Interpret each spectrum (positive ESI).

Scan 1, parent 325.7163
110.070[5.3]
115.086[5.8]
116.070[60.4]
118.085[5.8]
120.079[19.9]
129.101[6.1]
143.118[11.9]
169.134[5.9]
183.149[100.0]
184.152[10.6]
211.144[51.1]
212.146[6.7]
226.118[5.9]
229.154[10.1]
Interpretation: By mass alone: 118.085 C5H12NO2+, 116.070 C5H10NO2+, 115.086 C5H11N2O+. Retention time: 4.5 min.

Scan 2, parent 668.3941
98.059[10.5] = C5H8NO+
126.054[15.7] = C6H8NO2+
147.076[12.1] = C5H11N2O3+
183.149[56.8] = C10H19N2O+
211.144[63.5] = C11H19N2O2+
248.124[27.2]
308.197[27.5]
312.192[10.0]
409.245[9.1]
421.281[11.2]
458.261[25.7]
555.313[100.0]
556.316[27.1]
668.396[93.6] = C31H54N7O9+ (precursor)
Interpretation: Tentatively CCC(C)C(N)C(=O)N1CCCC1C(=O)N1CCCC1C(=O)NC(CC(C)C)C(=O)NC(C(=O)NC(CCC(N)=O)C(=O)O)C(C)O or a related isomer (C31H53N7O9, [M+H]+). Class: Polypeptides. (p = 0.52). Retention time: 4.5 min.
Possible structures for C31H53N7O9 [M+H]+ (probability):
- CCC(C)C(N)C(=O)N1CCCC1C(=O)N1CCCC1C(=O)NC(CC(C)C)C(=O)NC(C(=O)NC(CCC(N)=O)C(=O)O)C(C)O 0.37
- CCC(C)C(N)C(=O)N1CCCC1C(=O)N1CCCC1C(=O)NC(C(=O)NC(C(=O)NC(CCC(N)=O)C(=O)O)C(C)O)C(C)CC (in silico) 0.03
- not listed 0.60

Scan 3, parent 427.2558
116.070[53.8] = C5H10NO2+
127.085[23.0] = C6H11N2O+
128.106[62.4] = C7H14NO+
139.122[25.2] = C8H15N2+
155.081[24.6] = C7H11N2O2+
169.134[43.8] = C9H17N2O+
173.129[87.9] = C8H17N2O2+
195.112[36.8] = C10H15N2O2+
197.129[31.3] = C10H17N2O2+
201.124[64.9] = C9H17N2O3+
213.123[36.5] = C10H17N2O3+
215.139[91.9]
229.155[100.0]
326.208[26.0]
Interpretation: Likely formula C20H34N4O6 ([M+H]+, ion C20H35N4O6+). This scan alone may not settle the call. (p = 0.74). Retention time: 4.5 min.

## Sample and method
Organism: Photorhabdus or Xenorhabdus
Mass spectrometer: impact
Preparation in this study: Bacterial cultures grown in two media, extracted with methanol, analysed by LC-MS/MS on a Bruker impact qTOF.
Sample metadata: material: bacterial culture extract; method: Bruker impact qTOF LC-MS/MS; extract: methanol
Title: PhotoXeno Thai screen
